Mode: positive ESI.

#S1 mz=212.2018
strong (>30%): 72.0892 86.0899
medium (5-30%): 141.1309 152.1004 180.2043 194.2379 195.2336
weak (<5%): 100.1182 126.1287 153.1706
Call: Tentative composition C13H26NO+. Some main peaks are unassigned, so the spectrum may be mixed. Observed at 1521 s.

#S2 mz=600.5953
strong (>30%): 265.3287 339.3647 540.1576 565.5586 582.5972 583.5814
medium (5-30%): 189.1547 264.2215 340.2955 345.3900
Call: Precursor loses H2O + NH3 to 565.5586. Tentative composition C37H78NO4+. Observed at 1523 s.

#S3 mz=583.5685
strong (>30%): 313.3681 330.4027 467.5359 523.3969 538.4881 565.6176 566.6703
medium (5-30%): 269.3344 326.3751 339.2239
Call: Composition C37H75O4+; not identified further. This scan alone may not settle the call. Some main peaks are unassigned, so the spectrum may be mixed. Observed at 1524 s.

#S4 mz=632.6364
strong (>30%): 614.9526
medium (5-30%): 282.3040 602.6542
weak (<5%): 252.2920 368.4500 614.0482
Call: Reads as inorganic or metal-containing ion. Observed at 1529 s.

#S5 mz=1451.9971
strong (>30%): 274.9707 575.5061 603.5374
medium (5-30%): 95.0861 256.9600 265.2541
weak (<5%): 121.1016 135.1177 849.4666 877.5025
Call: C79H146NaO17P2+; most likely C79H146O17P2 as [M+Na]+. No structure assigned. Observed at 1529 s.

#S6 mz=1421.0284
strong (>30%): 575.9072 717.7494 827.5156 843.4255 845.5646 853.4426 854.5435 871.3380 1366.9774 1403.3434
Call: Tentative composition C77H148NO17P2+. This scan alone may not settle the call. Some main peaks are unassigned, so the spectrum may be mixed. Observed at 1531 s.

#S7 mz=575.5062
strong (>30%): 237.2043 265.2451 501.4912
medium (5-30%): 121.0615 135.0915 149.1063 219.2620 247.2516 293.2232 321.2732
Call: Tentative composition C37H67O4+. This scan alone may not settle the call. Some main peaks are unassigned, so the spectrum may be mixed. Observed at 1532 s.

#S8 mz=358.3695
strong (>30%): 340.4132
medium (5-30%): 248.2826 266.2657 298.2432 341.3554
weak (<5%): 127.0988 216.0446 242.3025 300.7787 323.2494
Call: Composition C22H48NO2+; not identified further. This scan alone may not settle the call. Some main peaks are unassigned, so the spectrum may be mixed. Observed at 1532 s.

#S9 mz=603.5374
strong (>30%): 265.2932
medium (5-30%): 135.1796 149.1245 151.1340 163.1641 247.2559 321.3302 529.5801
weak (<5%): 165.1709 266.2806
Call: Composition C39H71O4+; not identified further. This scan alone may not settle the call. Some main peaks are unassigned, so the spectrum may be mixed. Observed at 1534 s.

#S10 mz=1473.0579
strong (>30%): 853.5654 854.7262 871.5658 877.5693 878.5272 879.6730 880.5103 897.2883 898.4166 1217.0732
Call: Tentative composition C81H152NO17P2+. This scan alone may not settle the call. Some main peaks are unassigned, so the spectrum may be mixed. Observed at 1534 s.

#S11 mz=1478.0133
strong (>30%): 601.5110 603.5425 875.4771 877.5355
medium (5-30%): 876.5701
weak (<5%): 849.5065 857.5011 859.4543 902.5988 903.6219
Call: Tentative composition C81H148NaO17P2+. This scan alone may not settle the call. Some main peaks are unassigned, so the spectrum may be mixed. Observed at 1535 s.

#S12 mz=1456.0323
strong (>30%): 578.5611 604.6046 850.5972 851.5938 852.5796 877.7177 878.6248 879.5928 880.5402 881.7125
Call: Tentative composition C81H149O17P2+. This ion alone may not settle the call. Some main peaks are unassigned, so the spectrum may be mixed. Observed at 1536 s.

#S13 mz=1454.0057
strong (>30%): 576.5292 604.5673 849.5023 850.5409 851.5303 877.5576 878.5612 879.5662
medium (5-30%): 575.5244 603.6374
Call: Tentative composition C79H146NaO17P2+. The selected precursor is its M+2 isotope peak. Observed at 1537 s.

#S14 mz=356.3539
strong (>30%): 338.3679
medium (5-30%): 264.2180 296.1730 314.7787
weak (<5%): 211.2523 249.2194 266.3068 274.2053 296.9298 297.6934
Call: Tentative composition C22H46NO2+. Some main peaks are unassigned, so the spectrum may be mixed. Observed at 1542 s.

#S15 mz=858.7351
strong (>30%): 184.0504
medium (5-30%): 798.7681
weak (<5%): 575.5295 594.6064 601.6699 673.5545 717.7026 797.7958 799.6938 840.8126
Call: Tentative composition C50H101NO7P+. This scan alone may not settle the call. Observed at 1547 s.

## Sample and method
Organism: Homo sapiens
Acquired on: LTQ Orbitrap Velos
Preparation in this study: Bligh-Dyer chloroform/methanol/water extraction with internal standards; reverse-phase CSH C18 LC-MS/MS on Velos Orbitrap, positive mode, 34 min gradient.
This injection: material: cells; time: 48 h; strain: HEK293T; treatment: viral protein orf10 plasmid
Study: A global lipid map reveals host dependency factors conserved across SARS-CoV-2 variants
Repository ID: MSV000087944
